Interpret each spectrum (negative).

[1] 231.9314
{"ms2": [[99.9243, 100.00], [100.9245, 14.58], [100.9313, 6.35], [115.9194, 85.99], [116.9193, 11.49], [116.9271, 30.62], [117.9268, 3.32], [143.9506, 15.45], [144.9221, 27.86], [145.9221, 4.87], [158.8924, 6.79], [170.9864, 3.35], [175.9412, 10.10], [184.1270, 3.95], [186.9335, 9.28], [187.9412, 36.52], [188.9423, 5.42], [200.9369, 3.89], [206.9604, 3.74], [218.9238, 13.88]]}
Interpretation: Reads as inorganic or metal-containing ion. Estimated probability 0.80. Retention time: 2920 s. Collision energy 30.

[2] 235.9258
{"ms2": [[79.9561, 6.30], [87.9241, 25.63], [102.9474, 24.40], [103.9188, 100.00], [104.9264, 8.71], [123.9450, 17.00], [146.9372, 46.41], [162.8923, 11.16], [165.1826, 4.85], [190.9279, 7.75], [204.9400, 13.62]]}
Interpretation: Reads as inorganic or metal-containing ion. Estimated probability 0.80. Retention time: 2922 s. Collision energy 30.

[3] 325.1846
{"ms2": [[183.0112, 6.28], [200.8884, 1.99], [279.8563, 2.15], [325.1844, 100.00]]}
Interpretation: Best ion formula, uncertain: C18H29O3S-. Retention time: 2925 s. Collision energy 30.

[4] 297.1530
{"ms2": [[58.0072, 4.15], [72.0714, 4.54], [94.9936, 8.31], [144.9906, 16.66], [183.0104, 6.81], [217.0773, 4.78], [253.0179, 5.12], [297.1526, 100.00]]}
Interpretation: Composition C16H25O3S-; not identified further. Retention time: 2925 s. Collision energy 30.

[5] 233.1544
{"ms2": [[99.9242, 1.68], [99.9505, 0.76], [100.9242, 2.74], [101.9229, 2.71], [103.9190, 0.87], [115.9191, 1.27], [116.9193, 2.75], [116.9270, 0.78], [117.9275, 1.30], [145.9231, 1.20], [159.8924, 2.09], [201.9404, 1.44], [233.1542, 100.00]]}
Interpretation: Reads as inorganic or metal-containing ion. Estimated probability 0.80. Retention time: 2933 s. Collision energy 30.

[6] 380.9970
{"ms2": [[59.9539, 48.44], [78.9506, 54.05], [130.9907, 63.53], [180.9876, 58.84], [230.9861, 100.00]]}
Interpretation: Reads as inorganic or metal-containing ion. Estimated probability 0.65. Retention time: 2933 s. Collision energy 30.

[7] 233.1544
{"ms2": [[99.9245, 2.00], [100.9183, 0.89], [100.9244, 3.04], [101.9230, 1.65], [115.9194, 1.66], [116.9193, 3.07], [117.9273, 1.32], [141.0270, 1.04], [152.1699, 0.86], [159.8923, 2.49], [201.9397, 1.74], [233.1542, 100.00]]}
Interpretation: Reads as inorganic or metal-containing ion. Estimated probability 0.80. Retention time: 2949 s. Collision energy 30.

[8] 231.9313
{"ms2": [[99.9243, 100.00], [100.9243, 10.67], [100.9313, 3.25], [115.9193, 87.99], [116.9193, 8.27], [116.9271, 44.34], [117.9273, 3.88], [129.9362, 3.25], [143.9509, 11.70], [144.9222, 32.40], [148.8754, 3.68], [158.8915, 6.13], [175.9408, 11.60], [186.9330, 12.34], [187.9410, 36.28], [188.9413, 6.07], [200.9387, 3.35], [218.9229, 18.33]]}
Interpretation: Reads as inorganic or metal-containing ion. Estimated probability 0.80. Retention time: 2952 s. Collision energy 30.

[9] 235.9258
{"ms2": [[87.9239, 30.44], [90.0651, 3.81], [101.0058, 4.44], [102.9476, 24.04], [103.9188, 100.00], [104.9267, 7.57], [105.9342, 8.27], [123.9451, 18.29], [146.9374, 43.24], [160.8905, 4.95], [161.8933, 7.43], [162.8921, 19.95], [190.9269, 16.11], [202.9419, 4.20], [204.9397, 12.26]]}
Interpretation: Reads as inorganic or metal-containing ion. Estimated probability 0.80. Retention time: 2953 s. Collision energy 30.

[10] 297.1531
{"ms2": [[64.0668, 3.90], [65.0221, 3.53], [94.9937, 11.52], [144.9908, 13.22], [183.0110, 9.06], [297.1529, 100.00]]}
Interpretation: Composition C16H25O3S-; not identified further. This scan alone may not settle the call. Retention time: 2960 s. Collision energy 30.

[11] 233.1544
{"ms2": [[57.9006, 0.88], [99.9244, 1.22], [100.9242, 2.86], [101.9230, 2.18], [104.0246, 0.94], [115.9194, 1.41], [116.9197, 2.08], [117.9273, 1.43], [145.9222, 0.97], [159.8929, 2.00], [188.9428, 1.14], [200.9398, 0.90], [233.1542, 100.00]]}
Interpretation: Reads as inorganic or metal-containing ion. Estimated probability 0.80. Retention time: 2966 s. Collision energy 30.

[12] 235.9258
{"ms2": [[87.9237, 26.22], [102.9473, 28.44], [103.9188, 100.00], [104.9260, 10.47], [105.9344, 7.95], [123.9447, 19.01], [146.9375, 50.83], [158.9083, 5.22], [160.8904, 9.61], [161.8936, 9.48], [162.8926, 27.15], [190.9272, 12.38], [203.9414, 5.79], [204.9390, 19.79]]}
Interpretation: Reads as inorganic or metal-containing ion. Estimated probability 0.80. Retention time: 2969 s. Collision energy 30.

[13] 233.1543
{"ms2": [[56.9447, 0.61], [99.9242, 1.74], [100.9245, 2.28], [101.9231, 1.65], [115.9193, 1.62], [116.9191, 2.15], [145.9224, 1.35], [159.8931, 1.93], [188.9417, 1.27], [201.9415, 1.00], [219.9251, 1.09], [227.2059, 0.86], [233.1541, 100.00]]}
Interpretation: Reads as inorganic or metal-containing ion. Estimated probability 0.80. Retention time: 2982 s. Collision energy 30.

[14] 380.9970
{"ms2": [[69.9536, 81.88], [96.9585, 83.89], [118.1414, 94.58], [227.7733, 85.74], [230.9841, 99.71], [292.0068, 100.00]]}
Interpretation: Reads as inorganic or metal-containing ion. Estimated probability 0.65. Retention time: 2983 s. Collision energy 30.

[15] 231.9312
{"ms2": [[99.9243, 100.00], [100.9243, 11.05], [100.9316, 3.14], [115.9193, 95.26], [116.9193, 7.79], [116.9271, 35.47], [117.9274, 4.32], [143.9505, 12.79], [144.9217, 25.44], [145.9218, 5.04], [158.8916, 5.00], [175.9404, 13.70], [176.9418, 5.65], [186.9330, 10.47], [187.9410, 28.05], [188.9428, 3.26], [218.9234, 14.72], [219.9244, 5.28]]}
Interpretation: Reads as inorganic or metal-containing ion. Estimated probability 0.80. Retention time: 2985 s. Collision energy 30.

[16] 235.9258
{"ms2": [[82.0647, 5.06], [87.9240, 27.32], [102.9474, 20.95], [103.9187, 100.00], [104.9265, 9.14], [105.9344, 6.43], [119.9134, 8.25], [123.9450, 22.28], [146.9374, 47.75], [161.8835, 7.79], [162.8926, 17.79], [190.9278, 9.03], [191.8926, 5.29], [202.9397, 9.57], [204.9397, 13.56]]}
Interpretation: Reads as inorganic or metal-containing ion. Estimated probability 0.80. Retention time: 3002 s. Collision energy 30.

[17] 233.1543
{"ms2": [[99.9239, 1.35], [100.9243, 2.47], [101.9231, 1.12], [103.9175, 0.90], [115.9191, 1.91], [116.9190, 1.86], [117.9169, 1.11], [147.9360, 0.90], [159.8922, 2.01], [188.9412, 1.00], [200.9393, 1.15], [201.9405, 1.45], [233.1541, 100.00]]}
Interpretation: Reads as inorganic or metal-containing ion. Estimated probability 0.80. Retention time: 3016 s. Collision energy 30.

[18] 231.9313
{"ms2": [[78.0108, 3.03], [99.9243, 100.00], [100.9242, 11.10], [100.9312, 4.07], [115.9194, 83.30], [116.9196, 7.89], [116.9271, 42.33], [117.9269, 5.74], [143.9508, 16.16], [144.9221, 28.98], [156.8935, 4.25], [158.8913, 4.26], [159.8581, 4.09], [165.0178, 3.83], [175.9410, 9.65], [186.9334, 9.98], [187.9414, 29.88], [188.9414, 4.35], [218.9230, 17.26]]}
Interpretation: Reads as inorganic or metal-containing ion. Estimated probability 0.80. Retention time: 3017 s. Collision energy 30.

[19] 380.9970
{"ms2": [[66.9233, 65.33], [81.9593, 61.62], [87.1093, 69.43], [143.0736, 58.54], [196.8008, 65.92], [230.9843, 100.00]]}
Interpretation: Reads as inorganic or metal-containing ion. Estimated probability 0.65. Retention time: 3018 s. Collision energy 30.

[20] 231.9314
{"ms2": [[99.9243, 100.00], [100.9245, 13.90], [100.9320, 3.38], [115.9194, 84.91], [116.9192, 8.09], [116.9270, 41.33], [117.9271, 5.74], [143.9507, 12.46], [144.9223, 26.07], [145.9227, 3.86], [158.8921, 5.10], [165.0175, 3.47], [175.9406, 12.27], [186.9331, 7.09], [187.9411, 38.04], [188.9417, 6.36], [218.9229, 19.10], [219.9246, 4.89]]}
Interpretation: Reads as inorganic or metal-containing ion. Estimated probability 0.80. Retention time: 3033 s. Collision energy 30.

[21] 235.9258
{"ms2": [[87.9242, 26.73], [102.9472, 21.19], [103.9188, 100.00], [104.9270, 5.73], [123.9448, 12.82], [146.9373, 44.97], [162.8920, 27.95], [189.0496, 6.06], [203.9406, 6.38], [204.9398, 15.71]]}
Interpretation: Reads as inorganic or metal-containing ion. Estimated probability 0.80. Retention time: 3035 s. Collision energy 30.

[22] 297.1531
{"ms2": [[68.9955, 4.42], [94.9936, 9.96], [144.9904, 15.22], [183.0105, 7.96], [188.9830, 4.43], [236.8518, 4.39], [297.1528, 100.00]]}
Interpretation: Best ion formula, uncertain: C16H25O3S-. The call may need more than this one scan. Retention time: 3044 s. Collision energy 30.

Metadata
Species named by the depositors: Reticulitermes speratus
Acquired on: Q Exactive
Sample metadata: isolate: KF_MT552; organism: Reticulitermes speratus; tissue: King food
